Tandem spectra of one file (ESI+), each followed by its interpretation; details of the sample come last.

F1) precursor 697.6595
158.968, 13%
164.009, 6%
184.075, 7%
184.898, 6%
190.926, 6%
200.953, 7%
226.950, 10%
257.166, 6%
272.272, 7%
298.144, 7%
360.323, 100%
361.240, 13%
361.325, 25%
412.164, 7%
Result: Ion formula C44H86N2NaO2+; adduct and structure open. A better scan would help confirm this. Eluted at 6.4 min.
Fragment ions: 360.323 = C22H43NNaO+

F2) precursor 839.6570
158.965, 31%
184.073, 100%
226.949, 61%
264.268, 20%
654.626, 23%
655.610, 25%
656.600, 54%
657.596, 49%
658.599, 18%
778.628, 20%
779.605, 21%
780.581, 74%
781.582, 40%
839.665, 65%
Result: Tentative composition C46H93N2NaO7P+. Eluted at 6.6 min.
Fragment ions: 264.268 = C18H34N+; 779.605 = C43H85N2NaO6P+; 781.582 = C42H83N2NaO7P+; 839.665 = precursor

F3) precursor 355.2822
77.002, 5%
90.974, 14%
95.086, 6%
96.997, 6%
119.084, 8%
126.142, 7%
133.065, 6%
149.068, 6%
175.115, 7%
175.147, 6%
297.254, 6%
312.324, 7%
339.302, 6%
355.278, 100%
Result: By mass alone: 95.086 C7H11+. Eluted at 6.7 min.

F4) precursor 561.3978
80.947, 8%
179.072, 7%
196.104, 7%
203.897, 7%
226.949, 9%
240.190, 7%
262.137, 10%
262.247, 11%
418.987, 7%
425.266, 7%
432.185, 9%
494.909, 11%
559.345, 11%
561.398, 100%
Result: Tentative composition C28H58NaO9+. A better scan would help confirm this. Eluted at 6.7 min.

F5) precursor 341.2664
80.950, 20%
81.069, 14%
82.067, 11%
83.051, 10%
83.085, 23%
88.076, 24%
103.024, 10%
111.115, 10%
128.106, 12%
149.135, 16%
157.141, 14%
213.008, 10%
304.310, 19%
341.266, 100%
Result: By mass alone: 88.076 C4H10NO+, 83.085 C6H11+. Eluted at 6.7 min.

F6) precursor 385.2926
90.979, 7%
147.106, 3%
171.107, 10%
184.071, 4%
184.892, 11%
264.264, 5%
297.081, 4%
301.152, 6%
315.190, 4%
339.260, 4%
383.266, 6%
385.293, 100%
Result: Likely siloxane background ion. A better scan would help confirm this. Eluted at 6.7 min.

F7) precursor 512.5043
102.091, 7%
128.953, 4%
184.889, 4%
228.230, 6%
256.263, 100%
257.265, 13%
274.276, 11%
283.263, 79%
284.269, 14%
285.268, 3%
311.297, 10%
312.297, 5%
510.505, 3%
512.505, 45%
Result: Ion formula C32H66NO3+; adduct and structure open. A better scan would help confirm this. Eluted at 6.7 min.
Fragment ions: 102.091 = C5H12NO+; 256.263 = C16H34NO+; 283.263 = C18H35O2+; 512.505 = precursor

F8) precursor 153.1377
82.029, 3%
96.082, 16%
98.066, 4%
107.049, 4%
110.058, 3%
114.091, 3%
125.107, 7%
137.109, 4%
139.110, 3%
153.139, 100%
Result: Ion formula C9H17N2+; adduct and structure open. A better scan would help confirm this. Eluted at 6.8 min.

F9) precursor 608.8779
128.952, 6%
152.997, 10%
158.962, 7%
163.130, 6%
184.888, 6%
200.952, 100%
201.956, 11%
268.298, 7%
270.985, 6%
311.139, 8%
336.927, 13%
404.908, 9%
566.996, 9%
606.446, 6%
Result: Likely inorganic or metal-containing ion. A better scan would help confirm this. Eluted at 6.8 min.

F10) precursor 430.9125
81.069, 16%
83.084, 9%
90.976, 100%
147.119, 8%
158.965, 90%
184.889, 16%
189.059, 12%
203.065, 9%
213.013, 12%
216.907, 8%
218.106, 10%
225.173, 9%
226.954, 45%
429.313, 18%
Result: Reads as salt cluster ion (C6H6O12Na7+). Eluted at 6.8 min.

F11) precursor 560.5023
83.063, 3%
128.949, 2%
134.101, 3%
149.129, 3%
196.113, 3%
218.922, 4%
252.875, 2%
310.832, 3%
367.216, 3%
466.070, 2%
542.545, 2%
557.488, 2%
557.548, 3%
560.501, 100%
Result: Ion formula C34H67NNaO3+; adduct and structure open. This ion alone may not settle the call. Eluted at 6.8 min.

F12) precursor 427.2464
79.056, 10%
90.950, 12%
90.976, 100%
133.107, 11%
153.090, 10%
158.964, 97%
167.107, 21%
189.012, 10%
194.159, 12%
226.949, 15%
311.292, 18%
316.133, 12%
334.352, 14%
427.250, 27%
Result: Tentative composition C24H36NaO5+. A better scan would help confirm this. Some main peaks are unassigned, so the spectrum may be mixed. Eluted at 6.9 min.

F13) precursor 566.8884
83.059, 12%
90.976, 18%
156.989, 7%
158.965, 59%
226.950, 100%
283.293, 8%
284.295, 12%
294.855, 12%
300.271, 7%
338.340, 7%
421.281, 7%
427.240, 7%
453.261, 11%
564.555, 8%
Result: Likely inorganic or metal-containing ion. A better scan would help confirm this. Eluted at 6.9 min.

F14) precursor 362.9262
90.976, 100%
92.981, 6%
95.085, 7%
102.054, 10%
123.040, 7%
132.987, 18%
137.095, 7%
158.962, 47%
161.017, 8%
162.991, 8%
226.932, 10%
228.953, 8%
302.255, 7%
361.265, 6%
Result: By mass alone: 102.054 C4H8NO2+, 95.085 C7H11+. Eluted at 6.9 min.

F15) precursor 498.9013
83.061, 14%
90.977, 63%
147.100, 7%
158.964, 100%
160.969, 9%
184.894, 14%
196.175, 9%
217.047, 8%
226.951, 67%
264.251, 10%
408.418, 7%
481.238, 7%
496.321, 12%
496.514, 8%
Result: Likely inorganic or metal-containing ion. Eluted at 6.9 min.

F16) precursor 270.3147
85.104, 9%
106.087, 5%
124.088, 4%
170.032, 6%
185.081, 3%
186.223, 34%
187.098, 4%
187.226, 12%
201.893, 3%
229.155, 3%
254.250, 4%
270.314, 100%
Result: Ion formula C18H40N+; adduct and structure open. A better scan would help confirm this. Eluted at 6.9 min.

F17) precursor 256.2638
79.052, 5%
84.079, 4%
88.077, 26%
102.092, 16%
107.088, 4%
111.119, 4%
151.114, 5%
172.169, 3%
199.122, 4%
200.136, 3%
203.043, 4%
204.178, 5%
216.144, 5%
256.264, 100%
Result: Ion formula C16H34NO+; adduct and structure open. A better scan would help confirm this. Eluted at 6.9 min.

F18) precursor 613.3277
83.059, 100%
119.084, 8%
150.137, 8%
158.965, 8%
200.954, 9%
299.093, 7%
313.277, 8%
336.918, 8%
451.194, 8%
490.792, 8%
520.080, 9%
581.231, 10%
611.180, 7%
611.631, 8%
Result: Tentative composition C34H37N12+. A better scan would help confirm this. Eluted at 6.9 min.

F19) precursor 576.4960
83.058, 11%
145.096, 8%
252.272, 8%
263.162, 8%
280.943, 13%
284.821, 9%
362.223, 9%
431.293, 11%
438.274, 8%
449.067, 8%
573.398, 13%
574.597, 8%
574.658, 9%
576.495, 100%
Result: Ion formula C34H67NNaO4+; adduct and structure open. This ion alone may not settle the call. Eluted at 7.0 min.

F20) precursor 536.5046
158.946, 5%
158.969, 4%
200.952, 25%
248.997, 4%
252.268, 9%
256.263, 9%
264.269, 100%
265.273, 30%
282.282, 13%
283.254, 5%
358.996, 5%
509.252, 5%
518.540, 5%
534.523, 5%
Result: C34H66NO3+; most likely C34H65NO3 as [M+H]+. No structure assigned. Likely class: Sphingolipids. Eluted at 7.0 min.
Fragment ions: 252.268 = C17H34N+; 256.263 = C16H34NO+; 264.269 = C18H34N+

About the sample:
Organism or sample type: Cutibacterium acnes
MS platform: maXis
Medium: fecal culture medium with bile salts
Method: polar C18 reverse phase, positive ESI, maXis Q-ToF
Strain: Propionibacterium acnes HL030PA1
Extract: methanol
Material: bacterial culture
Time: 72 h anaerobic incubation
Project: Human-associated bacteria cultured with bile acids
